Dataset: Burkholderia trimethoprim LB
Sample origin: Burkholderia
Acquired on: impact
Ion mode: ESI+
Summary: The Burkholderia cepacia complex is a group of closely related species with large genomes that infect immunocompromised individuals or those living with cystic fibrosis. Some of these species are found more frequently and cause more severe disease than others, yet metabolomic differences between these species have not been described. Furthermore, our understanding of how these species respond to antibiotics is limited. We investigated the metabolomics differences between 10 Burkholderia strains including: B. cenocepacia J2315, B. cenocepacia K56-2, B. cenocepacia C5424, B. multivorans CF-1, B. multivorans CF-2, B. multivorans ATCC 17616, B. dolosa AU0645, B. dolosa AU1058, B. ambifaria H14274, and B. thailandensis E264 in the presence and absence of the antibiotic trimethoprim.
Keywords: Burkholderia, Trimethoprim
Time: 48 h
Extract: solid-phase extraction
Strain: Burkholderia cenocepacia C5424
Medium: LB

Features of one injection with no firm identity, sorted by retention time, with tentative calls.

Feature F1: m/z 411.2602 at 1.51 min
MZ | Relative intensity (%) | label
70.0649 | 25 | C4H8N+
72.0805 | 11 | C4H10N+
116.0702 | 17 | C5H10NO2+
171.1496 | 5 | C9H19N2O+
213.1229 | 100 | C10H17N2O3+
214.1261 | 9 | 
[M+H]+ of C20H34N4O5; probably CC(C)C(N)C(=O)NC(C(=O)N1CCCC1C(=O)N1CCCC1C(=O)O)C(C)C or a near isomer. Likely class: Polypeptides. Confidence 0.76.
Possible structures for C20H34N4O5 [M+H]+ (probability): CC(C)C(N)C(=O)NC(C(=O)N1CCCC1C(=O)N1CCCC1C(=O)O)C(C)C (0.76); other (0.24)

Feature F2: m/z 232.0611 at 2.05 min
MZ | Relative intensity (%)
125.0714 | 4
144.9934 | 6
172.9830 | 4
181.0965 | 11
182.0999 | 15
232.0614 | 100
Best ion formula, uncertain: C7H15NNaO4S+.

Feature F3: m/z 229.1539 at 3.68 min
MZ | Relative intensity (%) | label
70.0647 | 94 | C4H8N+
86.0963 | 8 | C5H12N+
154.0198 | 5 | 
169.0417 | 5 | 
172.9837 | 9 | 
188.0056 | 5 | 
197.0376 | 6 | 
203.0302 | 6 | 
229.1541 | 100 | 
Best ion formula, uncertain: C11H21N2O3+. Likely class: Carboxylic acids and derivatives. Possibly formed in the source. Confidence 0.74.

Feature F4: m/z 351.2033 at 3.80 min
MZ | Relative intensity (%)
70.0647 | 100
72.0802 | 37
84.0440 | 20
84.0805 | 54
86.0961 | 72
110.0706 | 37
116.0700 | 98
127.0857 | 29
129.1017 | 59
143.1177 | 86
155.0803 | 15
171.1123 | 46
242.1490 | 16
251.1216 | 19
Fragments with one fitting formula: 116.0700 C5H10NO2+, 110.0706 C5H8N3+, 86.0961 C5H12N+, 84.0805 C5H10N+, 84.0440 C4H6NO+, 72.0802 C4H10N+, 70.0647 C4H8N+.

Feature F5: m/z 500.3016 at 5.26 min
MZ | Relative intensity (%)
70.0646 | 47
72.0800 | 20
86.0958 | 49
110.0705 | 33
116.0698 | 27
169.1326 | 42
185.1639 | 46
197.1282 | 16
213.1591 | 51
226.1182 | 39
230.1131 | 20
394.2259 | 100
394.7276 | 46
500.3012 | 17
Fragments with one fitting formula: 116.0698 C5H10NO2+, 110.0705 C5H8N3+, 86.0958 C5H12N+, 72.0800 C4H10N+, 70.0646 C4H8N+.

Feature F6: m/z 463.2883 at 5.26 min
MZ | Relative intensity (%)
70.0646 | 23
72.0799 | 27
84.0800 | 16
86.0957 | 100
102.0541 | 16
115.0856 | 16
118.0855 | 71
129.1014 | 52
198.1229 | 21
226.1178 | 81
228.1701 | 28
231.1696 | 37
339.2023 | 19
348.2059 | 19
Fragments with one fitting formula: 118.0855 C5H12NO2+, 115.0856 C5H11N2O+, 102.0541 C4H8NO2+, 86.0957 C5H12N+, 84.0800 C5H10N+, 72.0799 C4H10N+, 70.0646 C4H8N+.

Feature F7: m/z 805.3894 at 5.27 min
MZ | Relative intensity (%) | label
70.0646 | 20 | C4H8N+
127.0857 | 13 | C6H11N2O+
155.0803 | 26 | C7H11N2O2+
226.1176 | 21 | C10H16N3O3+
229.1538 | 100 | 
230.1570 | 11 | 
251.1202 | 15 | 
323.1713 | 10 | 
430.2285 | 19 | 
527.2816 | 58 | 
528.2853 | 13 | 
530.2966 | 75 | 
531.2997 | 24 | 
805.3896 | 73 | C37H57N8O10S+ precursor
Best ion formula, uncertain: C37H57N8O10S+. Confidence 0.67.
Possible structures for C37H56N8O10S [M+H]+ (probability): CSCCC(N)C(=O)NC(Cc1ccccc1)C(=O)N1CCCC1C(=O)N1CCCC1C(=O)NC(CCC(N)=O)C(=O)NC(CO)C(=O)NC(C(=O)O)C(C)C (in silico) (0.15); other (0.85)

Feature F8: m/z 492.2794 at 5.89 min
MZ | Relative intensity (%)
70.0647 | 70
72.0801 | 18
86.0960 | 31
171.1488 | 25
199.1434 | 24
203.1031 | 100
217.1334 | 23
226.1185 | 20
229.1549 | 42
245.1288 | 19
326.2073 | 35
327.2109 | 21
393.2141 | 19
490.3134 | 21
Fragments with one fitting formula: 86.0960 C5H12N+, 72.0801 C4H10N+, 70.0647 C4H8N+.

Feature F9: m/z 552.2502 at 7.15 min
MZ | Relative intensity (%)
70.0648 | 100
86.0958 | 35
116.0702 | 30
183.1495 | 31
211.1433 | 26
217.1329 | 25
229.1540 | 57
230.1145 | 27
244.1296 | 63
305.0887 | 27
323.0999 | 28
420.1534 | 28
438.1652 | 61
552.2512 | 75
Fragments with one fitting formula: 116.0702 C5H10NO2+, 86.0958 C5H12N+, 70.0648 C4H8N+.

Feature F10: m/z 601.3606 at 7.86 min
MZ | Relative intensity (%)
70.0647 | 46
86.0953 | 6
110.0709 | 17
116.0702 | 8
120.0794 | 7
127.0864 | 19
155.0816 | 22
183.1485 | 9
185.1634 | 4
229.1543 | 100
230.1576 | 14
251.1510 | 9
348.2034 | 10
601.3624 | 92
Fragments with one fitting formula: 116.0702 C5H10NO2+, 86.0953 C5H12N+, 70.0647 C4H8N+.

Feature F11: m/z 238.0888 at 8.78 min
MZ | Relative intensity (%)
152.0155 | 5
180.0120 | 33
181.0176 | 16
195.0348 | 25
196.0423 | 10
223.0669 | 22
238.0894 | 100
Ranked ion formulas (unconfirmed): C12H16NO2S+ (84% of fragment height). If right, neutral C12H15NO2S, [M+H]+. Under C12H16NO2S+: fragments: 196.0423 C9H10NO2S+, 180.0120 C8H6NO2S+, 152.0155 C7H6NOS+. Neutral losses: C3H6 to 196.0423.

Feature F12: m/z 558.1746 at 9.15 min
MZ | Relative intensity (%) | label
70.0647 | 15 | C4H8N+
206.0282 | 8 | 
229.1545 | 48 | 
230.1572 | 6 | 
239.0084 | 10 | 
241.0233 | 7 | 
254.0304 | 97 | C11H12NO2S2+
255.0334 | 16 | 
302.0337 | 100 | 
303.0361 | 13 | 
304.0295 | 7 | C11H14NO5S2+
330.0276 | 5 | C13H16NO3S3+
558.1732 | 13 | C24H36N3O6S3+ precursor
Likely formula C24H35N3O6S3 ([M+H]+, ion C24H36N3O6S3+). Confidence 0.73.

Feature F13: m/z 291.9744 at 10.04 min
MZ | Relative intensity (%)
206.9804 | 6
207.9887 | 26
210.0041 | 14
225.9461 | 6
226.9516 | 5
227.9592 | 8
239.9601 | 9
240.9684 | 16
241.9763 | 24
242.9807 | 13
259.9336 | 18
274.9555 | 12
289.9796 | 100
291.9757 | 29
Likely inorganic or metal-containing ion. Confidence 0.80.

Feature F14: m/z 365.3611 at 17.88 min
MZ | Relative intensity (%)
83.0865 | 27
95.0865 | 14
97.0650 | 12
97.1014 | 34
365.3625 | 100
Best ion formula, uncertain: C24H46NO+. The selected precursor is its M+1 isotope peak. Confidence 0.59.
